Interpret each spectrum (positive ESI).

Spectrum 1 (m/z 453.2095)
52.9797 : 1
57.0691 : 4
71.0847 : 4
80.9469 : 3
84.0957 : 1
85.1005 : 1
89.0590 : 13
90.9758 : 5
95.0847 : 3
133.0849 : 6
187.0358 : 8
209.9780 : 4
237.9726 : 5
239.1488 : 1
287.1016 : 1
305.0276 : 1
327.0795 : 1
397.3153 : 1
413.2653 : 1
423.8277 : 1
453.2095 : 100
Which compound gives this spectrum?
[M+K]+ of C18H38O10; best candidate, uncertain: Nonaethylene glycol, OCCOCCOCCOCCOCCOCCOCCOCCOCCO. Class: Organooxygen compounds. Another ion of the same compound would help confirm this. Energy setting: 30.
Fragment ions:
453.2095 C18H38KO10+ precursor
239.1488 C10H23O6+
95.0847 C7H11+
89.0590 C4H9O2+
85.1005 C6H13+
71.0847 C5H11+
57.0691 C4H9+
52.9797 CH2K+

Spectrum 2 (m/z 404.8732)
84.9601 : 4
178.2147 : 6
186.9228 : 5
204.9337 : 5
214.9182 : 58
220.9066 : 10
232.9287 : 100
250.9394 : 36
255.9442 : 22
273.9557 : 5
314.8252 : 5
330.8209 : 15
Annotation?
Reads as inorganic or metal-containing ion. Energy setting: 30.

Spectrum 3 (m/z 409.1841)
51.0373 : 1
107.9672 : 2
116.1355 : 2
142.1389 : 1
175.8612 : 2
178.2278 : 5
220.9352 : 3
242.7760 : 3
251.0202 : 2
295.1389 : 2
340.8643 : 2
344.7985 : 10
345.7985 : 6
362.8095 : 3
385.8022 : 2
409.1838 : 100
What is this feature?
Best ion formula, uncertain: C16H34KO9+. Another ion of the same compound would help confirm this. Energy setting: 15.

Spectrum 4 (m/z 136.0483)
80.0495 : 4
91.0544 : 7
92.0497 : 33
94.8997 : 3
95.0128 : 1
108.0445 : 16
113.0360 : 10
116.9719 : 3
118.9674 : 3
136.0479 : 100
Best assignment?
No confident formula. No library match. Energy setting: 15.

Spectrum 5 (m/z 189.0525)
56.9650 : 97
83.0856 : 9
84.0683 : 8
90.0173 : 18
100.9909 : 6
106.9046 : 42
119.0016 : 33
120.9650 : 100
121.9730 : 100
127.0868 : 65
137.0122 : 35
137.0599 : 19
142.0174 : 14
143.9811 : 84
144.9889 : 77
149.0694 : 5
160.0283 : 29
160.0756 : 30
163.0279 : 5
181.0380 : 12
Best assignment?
Reads as inorganic or metal-containing ion. A better scan would help confirm this. Energy setting: 30.

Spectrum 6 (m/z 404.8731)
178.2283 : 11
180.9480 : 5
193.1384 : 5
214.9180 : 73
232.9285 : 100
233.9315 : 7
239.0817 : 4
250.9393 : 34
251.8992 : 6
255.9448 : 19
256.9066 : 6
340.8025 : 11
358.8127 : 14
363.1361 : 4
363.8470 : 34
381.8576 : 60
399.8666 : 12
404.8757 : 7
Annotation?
Reads as inorganic or metal-containing ion. Energy setting: 15.

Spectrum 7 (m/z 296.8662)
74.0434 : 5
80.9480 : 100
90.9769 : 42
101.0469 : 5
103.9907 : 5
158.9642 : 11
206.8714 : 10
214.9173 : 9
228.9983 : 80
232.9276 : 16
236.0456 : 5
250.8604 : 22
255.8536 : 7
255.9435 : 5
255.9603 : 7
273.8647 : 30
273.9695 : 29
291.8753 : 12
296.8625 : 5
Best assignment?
Reads as inorganic or metal-containing ion. Energy setting: 15.

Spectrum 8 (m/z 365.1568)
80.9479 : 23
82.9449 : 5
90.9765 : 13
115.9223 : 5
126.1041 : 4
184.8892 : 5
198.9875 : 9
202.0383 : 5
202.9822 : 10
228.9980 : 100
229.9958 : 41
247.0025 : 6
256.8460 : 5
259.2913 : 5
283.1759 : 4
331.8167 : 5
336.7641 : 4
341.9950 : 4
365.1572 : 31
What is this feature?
Best ion formula, uncertain: C14H30KO8+. Another ion of the same compound would help confirm this. Much of the strong signal is not assigned to this ion. Energy setting: 30.

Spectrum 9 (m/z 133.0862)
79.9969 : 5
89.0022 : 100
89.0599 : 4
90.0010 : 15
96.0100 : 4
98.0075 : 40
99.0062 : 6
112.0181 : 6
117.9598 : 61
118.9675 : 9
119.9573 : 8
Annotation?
Composition C6H13O3+; not identified further. May be an in-source fragment. Much of the strong signal is not assigned to this ion. Energy setting: 30.

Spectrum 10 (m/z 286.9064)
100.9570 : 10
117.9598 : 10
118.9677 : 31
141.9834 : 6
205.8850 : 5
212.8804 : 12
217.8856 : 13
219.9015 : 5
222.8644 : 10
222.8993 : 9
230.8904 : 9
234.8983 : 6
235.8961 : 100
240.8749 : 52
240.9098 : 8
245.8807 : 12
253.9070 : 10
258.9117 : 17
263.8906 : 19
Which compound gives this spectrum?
Reads as inorganic or metal-containing ion. Energy setting: 30.

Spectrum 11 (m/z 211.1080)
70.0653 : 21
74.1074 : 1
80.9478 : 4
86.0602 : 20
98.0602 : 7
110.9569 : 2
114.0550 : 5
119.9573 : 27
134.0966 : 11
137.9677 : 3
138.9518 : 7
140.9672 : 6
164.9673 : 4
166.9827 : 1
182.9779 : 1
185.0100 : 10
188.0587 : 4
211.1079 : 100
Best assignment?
Best ion formula, uncertain: C10H15N2O3+. The call may need more than this one scan. Energy setting: 25.

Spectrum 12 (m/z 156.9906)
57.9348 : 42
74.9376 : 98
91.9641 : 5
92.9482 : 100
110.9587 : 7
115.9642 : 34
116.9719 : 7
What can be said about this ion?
Reads as inorganic or metal-containing ion. Energy setting: 50.

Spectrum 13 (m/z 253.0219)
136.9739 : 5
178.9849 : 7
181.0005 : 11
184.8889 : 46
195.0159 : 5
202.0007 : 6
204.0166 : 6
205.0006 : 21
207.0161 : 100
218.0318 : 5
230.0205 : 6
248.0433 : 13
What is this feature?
Reads as inorganic or metal-containing ion. A better scan would help confirm this. Energy setting: 25.

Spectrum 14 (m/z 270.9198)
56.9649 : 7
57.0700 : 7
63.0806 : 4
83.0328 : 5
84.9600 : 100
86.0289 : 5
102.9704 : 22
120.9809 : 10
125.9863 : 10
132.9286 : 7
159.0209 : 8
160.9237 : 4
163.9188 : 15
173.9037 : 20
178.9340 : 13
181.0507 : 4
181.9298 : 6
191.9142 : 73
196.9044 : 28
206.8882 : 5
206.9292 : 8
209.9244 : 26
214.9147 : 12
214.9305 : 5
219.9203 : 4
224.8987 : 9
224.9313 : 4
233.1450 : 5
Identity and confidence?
Likely calcium adduct ion: CaC7H2NO6Cl+. Energy setting: 40.

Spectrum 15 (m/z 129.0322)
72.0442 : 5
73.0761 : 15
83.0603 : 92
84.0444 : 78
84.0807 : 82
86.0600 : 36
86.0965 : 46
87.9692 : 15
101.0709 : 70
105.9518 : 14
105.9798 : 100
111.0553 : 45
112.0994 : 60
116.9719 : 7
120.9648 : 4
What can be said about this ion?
No confident formula. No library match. Energy setting: 15.

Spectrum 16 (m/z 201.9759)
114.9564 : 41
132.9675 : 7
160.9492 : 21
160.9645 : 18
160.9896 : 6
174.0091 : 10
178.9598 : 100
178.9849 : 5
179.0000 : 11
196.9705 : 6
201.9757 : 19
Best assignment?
Reads as inorganic or metal-containing ion. Energy setting: 15.

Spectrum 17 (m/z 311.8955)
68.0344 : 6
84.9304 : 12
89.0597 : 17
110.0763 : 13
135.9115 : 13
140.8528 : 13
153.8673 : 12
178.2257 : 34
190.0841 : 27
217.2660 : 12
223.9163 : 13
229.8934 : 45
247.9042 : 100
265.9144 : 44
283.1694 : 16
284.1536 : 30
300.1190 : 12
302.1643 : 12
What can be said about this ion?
Reads as inorganic or metal-containing ion. A better scan would help confirm this. Energy setting: 20.

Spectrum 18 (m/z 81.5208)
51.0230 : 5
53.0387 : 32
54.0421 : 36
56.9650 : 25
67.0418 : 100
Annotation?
No confident formula. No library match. Energy setting: 60.

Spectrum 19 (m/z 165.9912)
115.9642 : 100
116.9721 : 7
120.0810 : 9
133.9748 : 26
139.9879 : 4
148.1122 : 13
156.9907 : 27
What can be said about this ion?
Reads as inorganic or metal-containing ion. Energy setting: 15.

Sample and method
Organism listed for the study: Homo sapiens
Title: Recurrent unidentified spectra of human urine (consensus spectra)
